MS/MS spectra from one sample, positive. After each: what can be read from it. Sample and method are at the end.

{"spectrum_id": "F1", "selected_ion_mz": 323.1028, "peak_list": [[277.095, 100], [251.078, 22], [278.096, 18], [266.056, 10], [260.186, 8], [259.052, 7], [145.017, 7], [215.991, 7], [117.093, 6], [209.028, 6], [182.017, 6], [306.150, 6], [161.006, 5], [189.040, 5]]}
C18H15N2O4+; most likely C18H14N2O4 as [M+H]+. No structure assigned. A better scan would help confirm this. Retention 1.9 min.
Peak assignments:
  277.095 C17H13N2O2+

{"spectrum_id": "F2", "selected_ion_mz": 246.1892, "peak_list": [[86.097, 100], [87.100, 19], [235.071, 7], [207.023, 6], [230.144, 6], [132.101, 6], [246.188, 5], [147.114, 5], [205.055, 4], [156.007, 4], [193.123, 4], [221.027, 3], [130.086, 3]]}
C12H25N2O3+; most likely C12H24N2O3 as [M+H]+. No structure assigned. Likely class: Carboxylic acids and derivatives. The selected precursor is its M+1 isotope peak. Retention 2.3 min.

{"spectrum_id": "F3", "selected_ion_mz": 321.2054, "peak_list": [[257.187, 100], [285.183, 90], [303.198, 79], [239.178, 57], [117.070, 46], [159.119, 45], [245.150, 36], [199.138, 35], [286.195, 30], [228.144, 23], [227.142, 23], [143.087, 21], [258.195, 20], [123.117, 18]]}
Best ion formula, uncertain: C19H29O4+. Another ion of the same compound would help confirm this. Retention 3.8 min.

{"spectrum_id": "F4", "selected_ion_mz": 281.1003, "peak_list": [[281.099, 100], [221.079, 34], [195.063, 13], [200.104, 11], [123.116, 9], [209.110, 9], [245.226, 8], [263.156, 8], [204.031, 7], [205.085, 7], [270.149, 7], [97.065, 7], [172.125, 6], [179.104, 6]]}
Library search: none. No confident formula. Neutral losses: C2H4O2 to 221.079. Low-mass fragments fit 97.065 C6H9O+. Retention 3.8 min.

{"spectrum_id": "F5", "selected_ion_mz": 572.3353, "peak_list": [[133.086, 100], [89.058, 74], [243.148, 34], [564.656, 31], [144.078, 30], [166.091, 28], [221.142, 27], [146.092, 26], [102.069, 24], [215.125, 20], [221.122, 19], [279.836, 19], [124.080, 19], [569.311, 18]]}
[M+H]+ of C24H49N3O12; best candidate, uncertain: [N-]=[N+]=NCCOCCOCCOCCOCCOCCOCCOCCOCCOCCOCCOCCO. A better scan would help confirm this. Retention 3.9 min.
Peak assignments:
  133.086 C6H13O3+
  146.092 C5H12N3O2+
  243.148 C15H19N2O+
Possible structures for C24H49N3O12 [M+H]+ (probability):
  [N-]=[N+]=NCCOCCOCCOCCOCCOCCOCCOCCOCCOCCOCCOCCO (68%)
  not listed (32%)

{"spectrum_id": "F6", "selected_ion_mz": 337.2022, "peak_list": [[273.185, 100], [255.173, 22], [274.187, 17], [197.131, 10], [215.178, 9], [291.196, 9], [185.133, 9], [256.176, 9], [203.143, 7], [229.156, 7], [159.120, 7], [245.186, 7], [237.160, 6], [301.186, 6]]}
C19H29O5+; most likely C19H28O5 as [M+H]+. No structure assigned. Retention 4.2 min.
Peak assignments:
  203.143 C14H19O+
  215.178 C16H23+
  255.173 C18H23O+
  273.185 C18H25O2+
  291.196 C18H27O3+

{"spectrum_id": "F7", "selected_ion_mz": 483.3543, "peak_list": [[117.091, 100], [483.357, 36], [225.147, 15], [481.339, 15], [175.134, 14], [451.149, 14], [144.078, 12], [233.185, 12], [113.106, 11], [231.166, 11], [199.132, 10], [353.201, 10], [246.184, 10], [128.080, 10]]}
[M+H]+ of C24H50O9; best candidate, uncertain: PPG (8), CC(O)COC(C)COC(C)COC(C)COC(C)COC(C)COC(C)COC(C)CO. Likely class: Organooxygen compounds. Retention 4.4 min.
Peak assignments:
  117.091 C6H13O2+
  199.132 C11H19O3+
  225.147 C13H21O3+
  483.357 precursor
Possible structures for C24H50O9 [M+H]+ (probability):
  PPG (8), CC(O)COC(C)COC(C)COC(C)COC(C)COC(C)COC(C)COC(C)CO (52%)
  not listed (48%)

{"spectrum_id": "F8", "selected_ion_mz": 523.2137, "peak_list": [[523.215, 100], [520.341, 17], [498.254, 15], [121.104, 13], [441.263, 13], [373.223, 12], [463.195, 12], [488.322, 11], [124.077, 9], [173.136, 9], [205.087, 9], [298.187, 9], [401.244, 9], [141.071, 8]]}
Best ion formula, uncertain: C24H36NaO11+. A better scan would help confirm this. Retention 4.5 min.

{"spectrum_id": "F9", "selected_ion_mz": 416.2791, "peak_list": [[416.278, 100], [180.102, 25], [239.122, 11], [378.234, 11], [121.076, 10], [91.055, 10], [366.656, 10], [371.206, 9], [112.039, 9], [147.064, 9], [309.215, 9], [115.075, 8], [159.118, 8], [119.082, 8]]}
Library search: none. No confident formula. Low-mass fragments fit 121.076 C7H9N2+, 112.039 C5H6NO2+. Retention 4.5 min.

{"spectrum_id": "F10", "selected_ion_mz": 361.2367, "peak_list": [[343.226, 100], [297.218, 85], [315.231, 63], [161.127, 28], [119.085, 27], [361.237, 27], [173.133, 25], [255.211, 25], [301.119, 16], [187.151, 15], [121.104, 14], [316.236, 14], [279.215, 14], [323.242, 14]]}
C22H33O4+; most likely C22H32O4 as [M+H]+. No structure assigned. Retention 4.7 min.

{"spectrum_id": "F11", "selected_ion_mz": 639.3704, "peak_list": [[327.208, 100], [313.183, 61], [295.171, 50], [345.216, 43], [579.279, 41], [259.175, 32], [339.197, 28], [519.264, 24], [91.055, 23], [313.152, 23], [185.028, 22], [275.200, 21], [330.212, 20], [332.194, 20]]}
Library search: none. No confident formula. Low-mass fragments fit 91.055 C7H7+. Retention 5.4 min.

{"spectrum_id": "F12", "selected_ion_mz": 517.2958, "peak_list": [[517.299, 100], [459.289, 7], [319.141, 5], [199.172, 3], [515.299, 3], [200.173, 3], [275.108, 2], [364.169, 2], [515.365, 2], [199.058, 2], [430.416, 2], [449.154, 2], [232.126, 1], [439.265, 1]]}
Best ion formula, uncertain: C24H46NaO10+. Another ion of the same compound would help confirm this. Retention 5.6 min.

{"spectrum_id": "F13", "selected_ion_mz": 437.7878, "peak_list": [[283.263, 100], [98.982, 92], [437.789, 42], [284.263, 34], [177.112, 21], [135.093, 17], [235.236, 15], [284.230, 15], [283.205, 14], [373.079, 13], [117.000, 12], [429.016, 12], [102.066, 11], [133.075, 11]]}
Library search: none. No confident formula. Low-mass fragments fit 133.075 C8H9N2+. Retention 7.4 min.

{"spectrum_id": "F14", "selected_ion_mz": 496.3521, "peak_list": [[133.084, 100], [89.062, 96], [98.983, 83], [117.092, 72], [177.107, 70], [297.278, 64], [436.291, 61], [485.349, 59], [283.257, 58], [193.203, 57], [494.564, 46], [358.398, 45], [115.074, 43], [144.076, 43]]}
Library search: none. No confident formula. Low-mass fragments fit 144.076 C5H10N3O2+. Retention 7.7 min.

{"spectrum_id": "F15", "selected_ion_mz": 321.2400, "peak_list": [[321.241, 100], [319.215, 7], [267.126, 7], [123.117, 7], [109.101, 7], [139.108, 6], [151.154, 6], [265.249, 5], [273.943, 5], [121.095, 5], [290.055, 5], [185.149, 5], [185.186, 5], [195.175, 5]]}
Best ion formula, uncertain: C18H34NaO3+. A better scan would help confirm this. Retention 7.7 min.

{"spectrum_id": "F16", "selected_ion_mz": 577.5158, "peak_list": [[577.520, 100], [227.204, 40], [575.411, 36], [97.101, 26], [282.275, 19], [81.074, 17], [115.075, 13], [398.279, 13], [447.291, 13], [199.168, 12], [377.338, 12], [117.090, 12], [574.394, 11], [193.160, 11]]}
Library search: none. No confident formula. Low-mass fragments fit 97.101 C7H13+. Retention 9.2 min.

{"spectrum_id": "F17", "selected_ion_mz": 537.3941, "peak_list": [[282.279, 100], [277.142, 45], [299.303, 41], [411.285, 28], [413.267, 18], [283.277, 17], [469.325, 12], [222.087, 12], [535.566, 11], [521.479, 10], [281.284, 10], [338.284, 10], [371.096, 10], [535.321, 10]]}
Best ion formula, uncertain: C35H53O4+. Much of the strong signal is not assigned to this ion. Retention 9.3 min.

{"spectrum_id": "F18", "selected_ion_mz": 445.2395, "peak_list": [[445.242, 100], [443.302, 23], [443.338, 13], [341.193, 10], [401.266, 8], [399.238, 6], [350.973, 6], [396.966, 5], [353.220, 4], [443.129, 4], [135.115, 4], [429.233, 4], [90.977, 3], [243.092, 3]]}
Best ion formula, uncertain: C27H30FN4O+. A better scan would help confirm this. Retention 10.5 min.

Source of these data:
Organism or sample type: Homo sapiens
Acquired on: maXis impact HD
Material: stool (fecal swab)
Method: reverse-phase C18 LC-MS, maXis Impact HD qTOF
Extract: 90% ethanol-water
Title: American Gut Phase 1 - Metabolomics
Repository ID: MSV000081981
